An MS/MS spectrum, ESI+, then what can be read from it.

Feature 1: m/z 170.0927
56.0501/16 (C3H6N+); 58.0657/18 (C3H8N+);
59.0609/80 (C2H7N2+); 60.0449/22 (C2H6NO+);
69.0703/29 (C5H9+); 71.0496/16 (C4H7O+ (C3H5N3O lost));
83.0606/38 (C4H7N2+ (C3H5NO2 lost)); 83.0858/16 (C6H11+ (CHN3O2 lost));
84.0447/23 (C4H6NO+ (C3H6N2O lost)); 85.0763/30 (C4H9N2+ (C3H3NO2 lost));
86.0966/31 (C5H12N+ (C2N2O2 lost)); 87.0443/16 (C4H7O2+ (C3H5N3 lost));
98.0476/17; 98.0714/31 (C4H8N3+ (C3H4O2 lost));
100.1122/100; 110.0715/29 (C5H8N3+ (C2H4O2 lost));
110.0966/63; 111.0806/99;
111.0918/56 (C6H11N2+ (CHNO2 lost)); 113.1074/15;
124.0872/80 (C6H10N3+ (CH2O2 lost)); 125.0711/22 (C6H9N2O+ (CH3NO lost));
126.1029/18 (C6H12N3+ (CO2 lost)); 127.0868/31 (C6H11N2O+ (HNCO lost));
127.1232/41; 128.1072/24;
128.1435/44; 154.1340/16
Which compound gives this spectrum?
Ion C7H12N3O2+, likely [M+H]+ of C7H11N3O2; structure open. Estimated probability 0.73. Eluted at 8.1 min.

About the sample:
Source: Mus musculus
Instrument: Q Exactive
Preparation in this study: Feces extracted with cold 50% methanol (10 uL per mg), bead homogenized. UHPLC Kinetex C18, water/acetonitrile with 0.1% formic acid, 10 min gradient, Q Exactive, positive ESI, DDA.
Material: feces
Method: C18 positive mode DDA Q Exactive
Dataset: Maternal Infant Mouse Antibiotics
